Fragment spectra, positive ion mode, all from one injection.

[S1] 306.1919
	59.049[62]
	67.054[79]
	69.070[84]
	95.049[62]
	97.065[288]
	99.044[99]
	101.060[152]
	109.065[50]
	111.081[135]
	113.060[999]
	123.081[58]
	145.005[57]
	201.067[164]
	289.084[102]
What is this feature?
Likely formula C14H24O6 ([M+NH4]+, ion C14H28NO6+). Eluted at 4.8 min.
Peaks: 123.081: C8H11O+; 113.060: C6H9O2+; 111.081: C7H11O+; 109.065: C7H9O+; 101.060: C5H9O2+; 99.044: C5H7O2+; 97.065: C6H9O+; 95.049: C6H7O+; 69.070: C5H9+; 67.054: C5H7+; 59.049: C3H7O+

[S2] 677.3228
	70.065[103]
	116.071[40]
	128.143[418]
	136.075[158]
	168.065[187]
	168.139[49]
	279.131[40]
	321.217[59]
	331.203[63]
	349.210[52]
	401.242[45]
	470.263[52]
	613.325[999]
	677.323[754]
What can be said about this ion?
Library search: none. Formula: undetermined. By mass alone: 128.143 C8H18N+, 70.065 C4H8N+. Eluted at 4.8 min.

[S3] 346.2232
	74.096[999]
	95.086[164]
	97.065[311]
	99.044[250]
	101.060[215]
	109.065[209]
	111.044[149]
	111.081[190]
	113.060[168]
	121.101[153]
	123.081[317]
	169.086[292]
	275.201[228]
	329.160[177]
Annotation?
Best ion formula, uncertain: C17H32NO6+. This scan alone may not settle the call. Eluted at 4.8 min.
Peaks: 169.086: C9H13O3+; 123.081: C8H11O+; 121.101: C9H13+; 113.060: C6H9O2+; 111.081: C7H11O+; 111.044: C6H7O2+; 109.065: C7H9O+; 101.060: C5H9O2+; 99.044: C5H7O2+; 97.065: C6H9O+; 95.086: C7H11+

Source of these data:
Source given for the study: Cyanobacteria
Acquired on: Q Exactive
Preparation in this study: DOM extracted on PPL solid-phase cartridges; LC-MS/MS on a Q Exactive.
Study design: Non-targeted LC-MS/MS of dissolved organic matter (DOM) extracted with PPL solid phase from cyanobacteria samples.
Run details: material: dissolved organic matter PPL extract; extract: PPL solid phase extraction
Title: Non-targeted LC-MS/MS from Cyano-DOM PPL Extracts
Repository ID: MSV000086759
